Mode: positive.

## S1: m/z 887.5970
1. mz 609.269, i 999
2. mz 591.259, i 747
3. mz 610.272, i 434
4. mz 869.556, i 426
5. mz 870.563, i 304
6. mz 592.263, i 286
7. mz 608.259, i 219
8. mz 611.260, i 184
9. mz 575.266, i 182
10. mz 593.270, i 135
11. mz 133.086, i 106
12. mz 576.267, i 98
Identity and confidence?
Likely siloxane background ion. A better scan would help confirm this. (p = 0.93). RT = 686 s

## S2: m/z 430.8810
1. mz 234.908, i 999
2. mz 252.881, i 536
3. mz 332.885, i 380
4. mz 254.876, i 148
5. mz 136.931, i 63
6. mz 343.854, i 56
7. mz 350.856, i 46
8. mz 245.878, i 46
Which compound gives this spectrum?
Likely inorganic or metal-containing ion. (p = 0.80). RT = 697 s

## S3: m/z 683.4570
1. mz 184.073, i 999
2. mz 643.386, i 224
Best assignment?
Likely siloxane background ion. A better scan would help confirm this. (p = 0.93). RT = 502 s

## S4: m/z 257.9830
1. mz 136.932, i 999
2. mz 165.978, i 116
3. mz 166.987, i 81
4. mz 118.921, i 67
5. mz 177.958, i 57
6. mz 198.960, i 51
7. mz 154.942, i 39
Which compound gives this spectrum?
Likely inorganic or metal-containing ion. (p = 0.80). RT = 413 s

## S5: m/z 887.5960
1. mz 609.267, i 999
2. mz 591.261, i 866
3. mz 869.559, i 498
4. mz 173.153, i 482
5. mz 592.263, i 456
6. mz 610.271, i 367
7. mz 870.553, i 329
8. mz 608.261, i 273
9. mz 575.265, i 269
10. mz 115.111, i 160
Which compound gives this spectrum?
Likely siloxane background ion. A better scan would help confirm this. (p = 0.93). RT = 655 s

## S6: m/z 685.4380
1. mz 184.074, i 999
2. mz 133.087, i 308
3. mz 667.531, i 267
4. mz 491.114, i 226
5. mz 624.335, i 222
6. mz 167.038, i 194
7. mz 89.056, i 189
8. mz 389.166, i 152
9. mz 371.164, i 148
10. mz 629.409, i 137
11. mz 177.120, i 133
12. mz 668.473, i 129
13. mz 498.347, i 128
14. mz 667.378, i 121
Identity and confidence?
Likely siloxane background ion. A better scan would help confirm this. (p = 0.93). RT = 539 s

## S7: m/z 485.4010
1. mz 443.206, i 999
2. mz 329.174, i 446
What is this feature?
Likely siloxane background ion. A better scan would help confirm this. (p = 0.93). RT = 647 s

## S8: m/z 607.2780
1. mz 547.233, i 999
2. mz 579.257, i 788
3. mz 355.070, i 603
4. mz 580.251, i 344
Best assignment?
Likely siloxane background ion. A better scan would help confirm this. (p = 0.93). RT = 543 s

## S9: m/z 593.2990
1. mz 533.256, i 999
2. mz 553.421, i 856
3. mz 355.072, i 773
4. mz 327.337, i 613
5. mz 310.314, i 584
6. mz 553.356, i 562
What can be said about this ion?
Likely siloxane background ion. A better scan would help confirm this. (p = 0.93). RT = 596 s

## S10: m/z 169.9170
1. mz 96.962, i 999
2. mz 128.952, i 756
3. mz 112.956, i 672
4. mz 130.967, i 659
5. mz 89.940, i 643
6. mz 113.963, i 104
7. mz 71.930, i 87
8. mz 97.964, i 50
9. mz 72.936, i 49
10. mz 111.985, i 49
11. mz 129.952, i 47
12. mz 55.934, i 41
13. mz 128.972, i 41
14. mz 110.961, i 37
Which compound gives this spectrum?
Likely inorganic or metal-containing ion. (p = 0.80). RT = 752 s

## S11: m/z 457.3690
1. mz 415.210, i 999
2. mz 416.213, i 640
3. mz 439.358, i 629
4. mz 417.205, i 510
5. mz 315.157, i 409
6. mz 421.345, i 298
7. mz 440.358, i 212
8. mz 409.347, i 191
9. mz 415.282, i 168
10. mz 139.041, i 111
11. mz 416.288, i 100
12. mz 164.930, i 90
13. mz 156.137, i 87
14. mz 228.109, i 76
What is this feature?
Tentative composition C30H49O3+. A better scan would help confirm this. RT = 590 s

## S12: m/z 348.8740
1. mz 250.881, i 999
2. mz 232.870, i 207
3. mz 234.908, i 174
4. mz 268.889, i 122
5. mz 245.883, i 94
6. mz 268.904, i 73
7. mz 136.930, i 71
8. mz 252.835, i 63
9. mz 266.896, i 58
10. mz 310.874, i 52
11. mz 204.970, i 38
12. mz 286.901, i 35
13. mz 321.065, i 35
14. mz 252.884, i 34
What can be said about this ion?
Likely inorganic or metal-containing ion. (p = 0.80). RT = 704 s

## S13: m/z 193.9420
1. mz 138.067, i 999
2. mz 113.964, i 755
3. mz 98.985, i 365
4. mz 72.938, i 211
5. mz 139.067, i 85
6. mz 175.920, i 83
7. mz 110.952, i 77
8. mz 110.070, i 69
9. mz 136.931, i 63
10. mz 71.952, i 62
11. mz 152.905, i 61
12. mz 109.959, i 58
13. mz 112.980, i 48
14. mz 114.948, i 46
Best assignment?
Likely inorganic or metal-containing ion. (p = 0.80). RT = 708 s

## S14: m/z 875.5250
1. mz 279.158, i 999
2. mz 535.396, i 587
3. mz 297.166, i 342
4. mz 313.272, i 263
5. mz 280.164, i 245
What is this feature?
Tentative composition C43H81NaO14P+. This ion alone may not settle the call. (p = 0.55). RT = 540 s.
Peaks:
  m/z 313.272 C19H37O3+

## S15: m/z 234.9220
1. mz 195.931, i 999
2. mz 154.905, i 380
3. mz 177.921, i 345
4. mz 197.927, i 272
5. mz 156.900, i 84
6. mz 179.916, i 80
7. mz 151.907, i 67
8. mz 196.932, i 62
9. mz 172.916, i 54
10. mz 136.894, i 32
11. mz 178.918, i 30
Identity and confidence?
Likely inorganic or metal-containing ion. (p = 0.80). RT = 695 s

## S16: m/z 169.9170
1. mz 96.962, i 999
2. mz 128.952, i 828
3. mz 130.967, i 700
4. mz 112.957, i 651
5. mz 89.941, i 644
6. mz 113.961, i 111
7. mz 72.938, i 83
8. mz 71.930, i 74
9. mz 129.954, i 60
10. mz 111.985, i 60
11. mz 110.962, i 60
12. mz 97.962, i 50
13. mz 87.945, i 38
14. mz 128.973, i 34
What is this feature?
Likely inorganic or metal-containing ion. (p = 0.80). RT = 730 s

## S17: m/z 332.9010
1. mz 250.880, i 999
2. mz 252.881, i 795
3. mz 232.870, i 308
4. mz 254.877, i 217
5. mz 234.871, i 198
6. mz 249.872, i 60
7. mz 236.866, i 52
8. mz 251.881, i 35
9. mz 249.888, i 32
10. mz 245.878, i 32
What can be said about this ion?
Likely inorganic or metal-containing ion. (p = 0.80). RT = 701 s

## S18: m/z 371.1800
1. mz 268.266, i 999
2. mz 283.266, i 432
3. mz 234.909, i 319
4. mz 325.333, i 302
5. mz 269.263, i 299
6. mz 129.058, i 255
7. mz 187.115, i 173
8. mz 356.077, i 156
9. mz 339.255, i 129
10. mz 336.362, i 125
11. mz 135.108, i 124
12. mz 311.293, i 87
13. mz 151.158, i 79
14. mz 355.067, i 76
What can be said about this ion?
Likely siloxane background ion. A better scan would help confirm this. (p = 0.93). RT = 517 s

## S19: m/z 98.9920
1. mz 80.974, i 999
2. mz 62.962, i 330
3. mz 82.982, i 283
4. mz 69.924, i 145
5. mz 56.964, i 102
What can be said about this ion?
Likely inorganic or metal-containing ion. (p = 0.65). RT = 457 s

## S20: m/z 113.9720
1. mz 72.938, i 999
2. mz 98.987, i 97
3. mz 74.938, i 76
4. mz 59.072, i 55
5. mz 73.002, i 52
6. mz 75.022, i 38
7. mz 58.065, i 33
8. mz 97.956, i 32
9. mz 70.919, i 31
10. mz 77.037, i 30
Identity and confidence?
Likely inorganic or metal-containing ion. (p = 0.80). RT = 756 s

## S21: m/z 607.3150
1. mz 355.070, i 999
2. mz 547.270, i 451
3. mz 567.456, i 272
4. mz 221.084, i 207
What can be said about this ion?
Likely siloxane background ion. A better scan would help confirm this. (p = 0.93). RT = 649 s

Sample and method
Source: Camellia sinensis
This injection: material: green tea
Study: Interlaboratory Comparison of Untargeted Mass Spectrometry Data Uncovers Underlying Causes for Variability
